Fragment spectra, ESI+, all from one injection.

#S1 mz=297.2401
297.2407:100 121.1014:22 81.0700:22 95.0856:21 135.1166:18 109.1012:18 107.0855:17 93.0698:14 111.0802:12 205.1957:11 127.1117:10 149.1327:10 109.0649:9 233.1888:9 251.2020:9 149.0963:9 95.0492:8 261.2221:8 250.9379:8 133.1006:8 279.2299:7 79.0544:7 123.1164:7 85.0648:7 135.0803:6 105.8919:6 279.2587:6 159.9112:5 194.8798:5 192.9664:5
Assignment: Neutral losses: H2O to 279.2299. Tentative composition C16H34NaO3+. Another ion of the same compound would help confirm this. (p = 0.53). Retention 5.9 min.

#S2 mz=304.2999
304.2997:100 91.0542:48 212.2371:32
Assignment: Assigned ions: 212.2371 C14H30N+, 91.0542 C7H7+. Benzododecinium, CCCCCCCCCCCC[N+](C)(C)Cc1ccccc1 or a close isomer (C21H38N, [M]+). Class: Benzene and substituted derivatives. (p = 0.97). Retention 5.9 min.
Chance of each structure for C21H38N [M]+: Benzododecinium, CCCCCCCCCCCC[N+](C)(C)Cc1ccccc1, p=97% | not listed, p=3%

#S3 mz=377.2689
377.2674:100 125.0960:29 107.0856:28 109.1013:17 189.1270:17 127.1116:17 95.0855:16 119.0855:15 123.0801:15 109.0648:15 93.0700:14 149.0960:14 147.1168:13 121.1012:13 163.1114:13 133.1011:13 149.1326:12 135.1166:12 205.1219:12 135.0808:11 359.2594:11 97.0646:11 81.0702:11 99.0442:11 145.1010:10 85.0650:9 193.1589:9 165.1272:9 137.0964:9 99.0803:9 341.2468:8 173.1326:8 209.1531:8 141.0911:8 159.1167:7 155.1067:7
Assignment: Neutral losses: H2O to 359.2594, 2 H2O to 341.2468. Tentative composition C23H37O4+. This scan alone may not settle the call. (p = 0.80). Retention 5.6 min.

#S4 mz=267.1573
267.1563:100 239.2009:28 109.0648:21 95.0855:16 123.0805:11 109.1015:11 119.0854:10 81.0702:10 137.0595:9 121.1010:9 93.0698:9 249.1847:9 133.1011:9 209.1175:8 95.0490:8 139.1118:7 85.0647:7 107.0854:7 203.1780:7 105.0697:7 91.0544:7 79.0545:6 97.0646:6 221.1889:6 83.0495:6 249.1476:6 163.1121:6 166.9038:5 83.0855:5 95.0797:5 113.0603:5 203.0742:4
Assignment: Neutral losses: H2O to 249.1476. Ion C13H24NaO4+, likely [M+Na]+ of C13H24O4; structure open. Another ion of the same compound would help confirm this. (p = 0.75). Retention 5.6 min.

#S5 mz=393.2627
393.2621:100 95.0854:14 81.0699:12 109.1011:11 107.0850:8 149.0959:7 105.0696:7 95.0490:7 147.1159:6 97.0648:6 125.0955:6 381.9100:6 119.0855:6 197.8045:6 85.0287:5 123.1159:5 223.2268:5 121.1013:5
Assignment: Tentative composition C23H37O5+. (p = 0.70). Retention 6.0 min.
Chance of each structure for C23H36O5 [M+H]+: 6alpha-malonyloxymanoyl oxide, C=CC1(C)CCC2C(C)(CC(OC(=O)CC(=O)O)C3C(C)(C)CCCC32C)O1, p=5% | C=C1CCC2C(C)(COC)C(OC)CCC2(C)C1CC=C1C(=O)OCC1OC, p=4% | C=CC1(C)CC(=O)C2C(C)(CC(OC(=O)COC)C3C(C)(C)CCCC32C)O1, p=4% | not listed, p=87%

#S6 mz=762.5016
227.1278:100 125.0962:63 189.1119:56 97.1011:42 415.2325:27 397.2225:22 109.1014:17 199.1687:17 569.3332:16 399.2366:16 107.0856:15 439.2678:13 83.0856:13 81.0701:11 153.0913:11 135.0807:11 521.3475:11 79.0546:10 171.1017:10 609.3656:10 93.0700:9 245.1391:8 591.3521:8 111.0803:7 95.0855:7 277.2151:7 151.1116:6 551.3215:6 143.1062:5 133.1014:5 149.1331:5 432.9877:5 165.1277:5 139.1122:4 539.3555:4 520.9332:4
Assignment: Ion C39H72NO13+, likely [M+NH4]+ of C39H68O13; structure open. (p = 0.74). Retention 5.6 min.

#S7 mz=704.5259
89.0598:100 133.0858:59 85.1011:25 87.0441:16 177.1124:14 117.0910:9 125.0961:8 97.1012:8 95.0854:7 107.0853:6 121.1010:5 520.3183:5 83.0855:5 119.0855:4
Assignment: Fragments with one fitting formula: 133.0858 C6H13O3+, 89.0598 C4H9O2+, 85.1011 C6H13+. Often a marker: 133.0858 (polyethylene glycol unit), 89.0598 (polyethylene glycol unit); isomers are possible. No confident formula. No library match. Retention 5.8 min.

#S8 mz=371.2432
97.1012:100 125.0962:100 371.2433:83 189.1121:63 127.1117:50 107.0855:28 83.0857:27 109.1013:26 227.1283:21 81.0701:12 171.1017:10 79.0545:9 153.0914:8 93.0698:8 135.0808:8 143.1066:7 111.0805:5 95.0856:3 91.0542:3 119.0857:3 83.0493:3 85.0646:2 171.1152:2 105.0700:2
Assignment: Ion C20H35O6+, likely [M+H]+ of C20H34O6; structure open. (p = 0.81). Retention 5.5 min.

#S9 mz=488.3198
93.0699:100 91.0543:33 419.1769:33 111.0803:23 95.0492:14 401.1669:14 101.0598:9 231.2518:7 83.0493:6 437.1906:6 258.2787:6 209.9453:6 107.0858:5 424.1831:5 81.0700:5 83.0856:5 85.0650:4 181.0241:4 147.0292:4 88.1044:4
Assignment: Fragments with one fitting formula: 111.0803 C7H11O+, 93.0699 C7H9+, 91.0543 C7H7+. Often a marker: 91.0543 (benzyl or tropylium); isomers are possible. No confident formula. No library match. Retention 5.7 min.

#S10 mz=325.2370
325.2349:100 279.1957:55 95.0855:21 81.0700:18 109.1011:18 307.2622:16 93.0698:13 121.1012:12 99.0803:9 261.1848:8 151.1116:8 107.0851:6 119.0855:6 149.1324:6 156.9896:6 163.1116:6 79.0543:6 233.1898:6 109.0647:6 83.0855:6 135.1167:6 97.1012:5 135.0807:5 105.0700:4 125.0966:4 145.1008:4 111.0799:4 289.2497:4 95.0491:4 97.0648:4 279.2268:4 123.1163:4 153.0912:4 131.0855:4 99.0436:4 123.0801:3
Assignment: Neutral losses: C2H6O to 279.1957. Tentative formulas, best first: C19H33O4+ (score 0.75, explains 90%). Assuming C19H33O4+: fragments: 279.1957 C17H27O3+, 95.0855 C7H11+, 81.0700 C6H9+. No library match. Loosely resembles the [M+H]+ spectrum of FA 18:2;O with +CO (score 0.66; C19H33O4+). Retention 5.8 min.

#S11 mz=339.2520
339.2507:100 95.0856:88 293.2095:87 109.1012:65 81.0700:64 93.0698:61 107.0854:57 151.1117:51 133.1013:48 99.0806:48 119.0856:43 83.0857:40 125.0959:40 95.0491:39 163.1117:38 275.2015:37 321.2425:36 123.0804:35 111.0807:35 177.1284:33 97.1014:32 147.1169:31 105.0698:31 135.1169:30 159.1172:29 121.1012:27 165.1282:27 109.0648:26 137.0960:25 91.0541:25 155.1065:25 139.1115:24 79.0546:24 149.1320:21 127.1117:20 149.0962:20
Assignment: Neutral losses: H2O to 321.2425, C2H6O to 293.2095. Fragment formulas: 151.1117 C10H15O+, 109.1012 C8H13+, 107.0854 C8H11+, 95.0856 C7H11+, 93.0698 C7H9+, 81.0700 C6H9+. Tentatively the lipid FA 18:3;O2 ethyl ester (C20H34O4, [M+H]+). (p = 0.51). Retention 5.6 min.

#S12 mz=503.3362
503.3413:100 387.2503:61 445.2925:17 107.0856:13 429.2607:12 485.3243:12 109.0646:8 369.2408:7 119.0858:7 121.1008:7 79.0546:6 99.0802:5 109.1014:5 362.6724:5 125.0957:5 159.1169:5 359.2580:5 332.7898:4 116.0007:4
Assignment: Neutral losses: H2O to 485.3243. Fragments with one fitting formula: 119.0858 C9H11+, 109.0646 C7H9O+, 107.0856 C8H11+. No confident formula. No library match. Retention 5.8 min.

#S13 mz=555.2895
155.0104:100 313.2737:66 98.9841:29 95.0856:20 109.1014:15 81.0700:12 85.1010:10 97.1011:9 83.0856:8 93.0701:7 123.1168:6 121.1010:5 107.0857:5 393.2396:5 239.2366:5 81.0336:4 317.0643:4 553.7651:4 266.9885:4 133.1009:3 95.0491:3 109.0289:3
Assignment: Fragment formulas: 313.2737 C19H37O3+, 155.0104 C3H8O5P+, 98.9841 H4O4P+. Likely the lipid LPI 16:0 (C25H49O12P, [M+H-H2O]+). (p = 0.81). Retention 5.6 min.

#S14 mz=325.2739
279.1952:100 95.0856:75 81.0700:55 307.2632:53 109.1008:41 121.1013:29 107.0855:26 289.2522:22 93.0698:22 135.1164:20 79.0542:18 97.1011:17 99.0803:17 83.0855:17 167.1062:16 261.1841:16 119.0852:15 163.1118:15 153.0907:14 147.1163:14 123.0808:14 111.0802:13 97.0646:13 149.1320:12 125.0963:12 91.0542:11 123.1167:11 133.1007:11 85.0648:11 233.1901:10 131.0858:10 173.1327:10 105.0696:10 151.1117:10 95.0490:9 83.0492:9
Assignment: Neutral losses: H2O to 307.2632, 2 H2O to 289.2522. Peaks explained: 95.0856 C7H11+, 81.0700 C6H9+. Ion formula C20H37O3+; adduct and structure open. (p = 1.00). Retention 5.8 min.

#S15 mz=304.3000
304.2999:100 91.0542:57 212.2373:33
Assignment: Peaks explained: 212.2373 C14H30N+, 91.0542 C7H7+. Benzododecinium, CCCCCCCCCCCC[N+](C)(C)Cc1ccccc1 or a close isomer (C21H38N, [M]+). Class: Benzene and substituted derivatives. (p = 0.97). Retention 5.9 min.
Chance of each structure for C21H38N [M]+: Benzododecinium, CCCCCCCCCCCC[N+](C)(C)Cc1ccccc1, p=97% | not listed, p=3%

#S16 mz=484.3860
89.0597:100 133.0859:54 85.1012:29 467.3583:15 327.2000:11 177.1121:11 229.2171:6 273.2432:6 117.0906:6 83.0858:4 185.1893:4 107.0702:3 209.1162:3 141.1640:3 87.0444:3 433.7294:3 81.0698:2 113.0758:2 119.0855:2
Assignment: Neutral losses: NH3 to 467.3583. Tentatively CCCCCCCCCCOCCOCCOCCOCCOCCOCCOCCO or a related isomer (C24H50O8, [M+NH4]+). Class: Organooxygen compounds. (p = 0.65). Retention 5.9 min.
Chance of each structure for C24H50O8 [M+NH4]+: CCCCCCCCCCOCCOCCOCCOCCOCCOCCOCCO, p=65% | not listed, p=35%

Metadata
Species named by the depositors: Homo sapiens
MS platform: Q Exactive
Preparation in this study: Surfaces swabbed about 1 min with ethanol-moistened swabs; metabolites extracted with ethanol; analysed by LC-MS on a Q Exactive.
Material: surface swab
Setting: house
Extract: ethanol
Title: Homechem LCMS data
